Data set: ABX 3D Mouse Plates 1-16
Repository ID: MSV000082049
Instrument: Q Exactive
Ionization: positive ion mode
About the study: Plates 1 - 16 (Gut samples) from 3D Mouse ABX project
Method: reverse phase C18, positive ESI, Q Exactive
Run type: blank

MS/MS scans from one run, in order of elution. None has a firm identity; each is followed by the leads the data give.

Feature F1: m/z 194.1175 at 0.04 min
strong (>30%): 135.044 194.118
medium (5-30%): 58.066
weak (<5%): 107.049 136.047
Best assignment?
Tentatively (4-carboxyphenyl)methyl-trimethylazanium, C[N+](C)(C)Cc1ccc(C(=O)O)cc1 (C11H16NO2, [M]+).
Chance of each structure for C11H16NO2 [M]+: (4-carboxyphenyl)methyl-trimethylazanium, C[N+](C)(C)Cc1ccc(C(=O)O)cc1 0.58; (3-carboxyphenyl)methyl-trimethylazanium, C[N+](C)(C)Cc1cccc(C(=O)O)c1 0.06; other 0.36
Peak formulas, by exact mass: 194.118: C11H16NO2+ (precursor); 135.044: C8H7O2+; 107.049: C7H7O+; 58.066: C3H8N+

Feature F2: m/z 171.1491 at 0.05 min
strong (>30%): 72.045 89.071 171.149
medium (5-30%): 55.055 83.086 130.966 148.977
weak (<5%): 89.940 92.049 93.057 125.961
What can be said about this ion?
Ion C9H19N2O+, likely [M+H]+ of C9H18N2O; structure open.
Chance of each structure for C9H18N2O [M+H]+: 3-Cyclohexyl-1,1-dimethylurea, CN(C)C(=O)NC1CCCCC1 0.28; other 0.72
Peak formulas, by exact mass: 171.149: C9H19N2O+ (precursor); 89.071: C3H9N2O+; 83.086: C6H11+; 72.045: C3H6NO+; 55.055: C4H7+

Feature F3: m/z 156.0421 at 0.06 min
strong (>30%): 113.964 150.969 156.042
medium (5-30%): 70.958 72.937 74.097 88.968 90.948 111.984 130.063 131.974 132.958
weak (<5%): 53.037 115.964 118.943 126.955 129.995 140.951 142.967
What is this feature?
Reads as inorganic or metal-containing ion. A better scan would help confirm this.

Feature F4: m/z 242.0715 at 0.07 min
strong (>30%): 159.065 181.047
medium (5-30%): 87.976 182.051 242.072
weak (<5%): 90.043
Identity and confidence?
Likely triacetin, CC(=O)OCC(COC(C)=O)OC(C)=O (C9H14O6, [M+Na]+). Class: Glycerolipids. What was isolated is the M+1 isotope of that ion.

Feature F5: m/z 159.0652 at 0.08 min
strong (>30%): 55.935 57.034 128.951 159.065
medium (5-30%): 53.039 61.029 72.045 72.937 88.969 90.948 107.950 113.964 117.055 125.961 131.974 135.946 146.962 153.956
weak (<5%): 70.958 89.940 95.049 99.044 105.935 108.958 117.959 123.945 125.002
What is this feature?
Tentative composition C7H11O4+. May be an in-source fragment.

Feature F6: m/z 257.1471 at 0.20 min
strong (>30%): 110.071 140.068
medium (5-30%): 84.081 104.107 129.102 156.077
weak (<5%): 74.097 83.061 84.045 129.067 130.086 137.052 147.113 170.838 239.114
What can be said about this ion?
Ion formula C10H22N2NaO4+; adduct and structure open. A better scan would help confirm this.
Peak formulas, by exact mass: 140.068: C5H11NNaO2+; 130.086: C6H12NO2+; 129.102: C6H13N2O+; 104.107: C5H14NO+; 84.081: C5H10N+; 84.045: C4H6NO+

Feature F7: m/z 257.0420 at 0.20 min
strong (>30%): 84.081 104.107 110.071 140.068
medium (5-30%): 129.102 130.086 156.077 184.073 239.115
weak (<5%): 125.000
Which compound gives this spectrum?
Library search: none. No confident formula. Fragments with one fitting formula: 156.077 C6H10N3O2+, 110.071 C5H8N3+. Often a marker: 110.071 (histidine immonium); isomers are possible.

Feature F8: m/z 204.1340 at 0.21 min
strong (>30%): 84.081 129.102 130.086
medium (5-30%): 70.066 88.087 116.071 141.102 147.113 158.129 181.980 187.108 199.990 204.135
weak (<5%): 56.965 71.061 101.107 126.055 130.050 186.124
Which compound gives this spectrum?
[M+H]+ of C8H17N3O3; probably GK dipeptide, NCCCCC(NC(=O)CN)C(=O)O or a near isomer. Class: Carboxylic acids and derivatives.
Chance of each structure for C8H17N3O3 [M+H]+: GK dipeptide, NCCCCC(NC(=O)CN)C(=O)O 0.72; other 0.28
Peak formulas, by exact mass: 204.135: C8H18N3O3+ (precursor); 187.108: C8H15N2O3+; 158.129: C7H16N3O+; 147.113: C6H15N2O2+; 141.102: C7H13N2O+; 130.086: C6H12NO2+; 129.102: C6H13N2O+; 116.071: C5H10NO2+; 88.087: C3H10N3+; 84.081: C5H10N+; 70.066: C4H8N+

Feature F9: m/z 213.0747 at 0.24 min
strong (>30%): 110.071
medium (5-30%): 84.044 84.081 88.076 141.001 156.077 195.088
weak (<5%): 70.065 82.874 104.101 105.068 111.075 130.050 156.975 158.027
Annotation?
[M+K]+ of C6H14N4O2; a weak lead is Arginine, NC(N)=NCCCC(N)C(=O)O or something close to it. Class: Carboxylic acids and derivatives.
Chance of each structure for C6H14N4O2 [M+K]+: Arginine, NC(N)=NCCCC(N)C(=O)O 0.32; other 0.68
Peak formulas, by exact mass: 156.077: C6H10N3O2+; 110.071: C5H8N3+; 88.076: C4H10NO+; 84.081: C5H10N+; 84.044: C4H6NO+

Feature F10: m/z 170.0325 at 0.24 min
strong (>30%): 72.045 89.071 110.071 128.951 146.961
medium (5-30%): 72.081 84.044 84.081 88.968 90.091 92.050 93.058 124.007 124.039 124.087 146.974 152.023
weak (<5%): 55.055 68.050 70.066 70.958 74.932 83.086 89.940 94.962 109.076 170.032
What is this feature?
Reads as inorganic or metal-containing ion. A better scan would help confirm this.

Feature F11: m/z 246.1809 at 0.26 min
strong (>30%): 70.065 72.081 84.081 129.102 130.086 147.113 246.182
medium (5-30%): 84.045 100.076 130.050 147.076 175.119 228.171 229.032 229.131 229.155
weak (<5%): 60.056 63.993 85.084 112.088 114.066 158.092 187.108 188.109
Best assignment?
[M+H]+ of C11H23N3O3; a weak lead is Valyllysine, CC(C)C(N)C(=O)NC(CCCCN)C(=O)O or something close to it. Class: Carboxylic acids and derivatives.
Chance of each structure for C11H23N3O3 [M+H]+: Valyllysine, CC(C)C(N)C(=O)NC(CCCCN)C(=O)O 0.58; other 0.42
Peak formulas, by exact mass: 246.182: C11H24N3O3+ (precursor); 229.155: C11H21N2O3+; 228.171: C11H22N3O2+; 147.113: C6H15N2O2+; 147.076: C5H11N2O3+; 130.086: C6H12NO2+; 130.050: C5H8NO3+; 129.102: C6H13N2O+; 114.066: C4H8N3O+; 112.088: C5H10N3+; 100.076: C5H10NO+; 84.081: C5H10N+; 84.045: C4H6NO+; 72.081: C4H10N+; 70.065: C4H8N+

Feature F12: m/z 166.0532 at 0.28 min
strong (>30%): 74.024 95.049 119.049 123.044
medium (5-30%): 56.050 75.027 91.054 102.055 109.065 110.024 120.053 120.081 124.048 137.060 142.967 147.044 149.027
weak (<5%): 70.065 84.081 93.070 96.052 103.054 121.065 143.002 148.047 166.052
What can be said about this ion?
Likely Methionine sulfoxide, C[S+]([O-])CCC(N)C(=O)O (C5H11NO3S, [M+H]+). Much of the strong signal is not assigned to this ion.

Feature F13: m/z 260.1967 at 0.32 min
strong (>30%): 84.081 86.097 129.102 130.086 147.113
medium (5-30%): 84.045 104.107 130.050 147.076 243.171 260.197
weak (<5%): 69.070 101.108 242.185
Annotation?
[M+H]+ of C12H25N3O3; a weak lead is H-Lys-Leu-OH, CC(C)CC(NC(=O)C(N)CCCCN)C(=O)O or something close to it. Class: Carboxylic acids and derivatives.
Chance of each structure for C12H25N3O3 [M+H]+: H-Lys-Leu-OH, CC(C)CC(NC(=O)C(N)CCCCN)C(=O)O 0.56; Lysyl-Isoleucine, CCC(C)C(NC(=O)C(N)CCCCN)C(=O)O 0.04; other 0.40
Peak formulas, by exact mass: 260.197: C12H26N3O3+ (precursor); 243.171: C12H23N2O3+; 242.185: C12H24N3O2+; 147.113: C6H15N2O2+; 147.076: C5H11N2O3+; 130.086: C6H12NO2+; 130.050: C5H8NO3+; 129.102: C6H13N2O+; 104.107: C5H14NO+; 86.097: C5H12N+; 84.081: C5H10N+; 84.045: C4H6NO+

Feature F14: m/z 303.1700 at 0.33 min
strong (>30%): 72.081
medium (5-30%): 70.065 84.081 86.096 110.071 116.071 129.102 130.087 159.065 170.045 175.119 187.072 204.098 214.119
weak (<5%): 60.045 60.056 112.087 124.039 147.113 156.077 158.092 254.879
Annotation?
Tentative composition C17H23N2O3+. The call may need more than this one scan.
Peak formulas, by exact mass: 147.113: C6H15N2O2+; 130.087: C6H12NO2+; 129.102: C6H13N2O+; 124.039: C6H6NO2+; 116.071: C5H10NO2+; 86.096: C5H12N+; 84.081: C5H10N+; 72.081: C4H10N+; 70.065: C4H8N+

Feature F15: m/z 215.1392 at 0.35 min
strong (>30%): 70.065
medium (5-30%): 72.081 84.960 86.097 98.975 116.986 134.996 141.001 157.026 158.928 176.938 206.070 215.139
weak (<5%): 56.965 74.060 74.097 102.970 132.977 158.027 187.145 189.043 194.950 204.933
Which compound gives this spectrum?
Ion C10H19N2O3+, likely [M+H]+ of C10H18N2O3; structure open. Class: Carboxylic acids and derivatives.
Peak formulas, by exact mass: 215.139: C10H19N2O3+ (precursor); 86.097: C5H12N+; 72.081: C4H10N+; 70.065: C4H8N+

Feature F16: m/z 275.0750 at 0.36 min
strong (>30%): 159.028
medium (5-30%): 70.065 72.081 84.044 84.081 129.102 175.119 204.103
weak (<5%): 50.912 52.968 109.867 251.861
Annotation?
Likely Deoxyinosine, O=c1[nH]cnc2c1ncn2C1CC(O)C(CO)O1 (C10H12N4O4, [M+Na]+). Class: Purine nucleosides.
Chance of each structure for C10H12N4O4 [M+Na]+: Deoxyinosine, O=c1[nH]cnc2c1ncn2C1CC(O)C(CO)O1 0.72; other 0.28
Peak formulas, by exact mass: 159.028: C5H4N4NaO+; 84.081: C5H10N+; 84.044: C4H6NO+; 72.081: C4H10N+; 70.065: C4H8N+

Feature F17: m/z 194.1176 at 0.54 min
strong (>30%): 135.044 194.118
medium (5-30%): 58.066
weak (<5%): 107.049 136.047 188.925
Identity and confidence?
Tentatively (4-carboxyphenyl)methyl-trimethylazanium, C[N+](C)(C)Cc1ccc(C(=O)O)cc1 (C11H16NO2, [M]+).
Chance of each structure for C11H16NO2 [M]+: (4-carboxyphenyl)methyl-trimethylazanium, C[N+](C)(C)Cc1ccc(C(=O)O)cc1 0.58; (3-carboxyphenyl)methyl-trimethylazanium, C[N+](C)(C)Cc1cccc(C(=O)O)c1 0.06; other 0.36
Peak formulas, by exact mass: 194.118: C11H16NO2+ (precursor); 135.044: C8H7O2+; 107.049: C7H7O+; 58.066: C3H8N+

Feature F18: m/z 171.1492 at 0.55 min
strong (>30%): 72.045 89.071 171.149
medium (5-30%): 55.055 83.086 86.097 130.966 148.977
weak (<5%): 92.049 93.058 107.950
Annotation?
Ion C9H19N2O+, likely [M+H]+ of C9H18N2O; structure open.
Chance of each structure for C9H18N2O [M+H]+: 3-Cyclohexyl-1,1-dimethylurea, CN(C)C(=O)NC1CCCCC1 0.28; other 0.72
Peak formulas, by exact mass: 171.149: C9H19N2O+ (precursor); 89.071: C3H9N2O+; 86.097: C5H12N+; 83.086: C6H11+; 72.045: C3H6NO+; 55.055: C4H7+

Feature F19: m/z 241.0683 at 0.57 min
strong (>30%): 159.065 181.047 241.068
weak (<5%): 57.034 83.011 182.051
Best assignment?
Tentatively triacetin, CC(=O)OCC(COC(C)=O)OC(C)=O (C9H14O6, [M+Na]+). Class: Glycerolipids.
Chance of each structure for C9H14O6 [M+Na]+: triacetin, CC(=O)OCC(COC(C)=O)OC(C)=O 0.69; other 0.31
Peak formulas, by exact mass: 241.068: C9H14NaO6+ (precursor); 181.047: C7H10NaO4+; 159.065: C7H11O4+
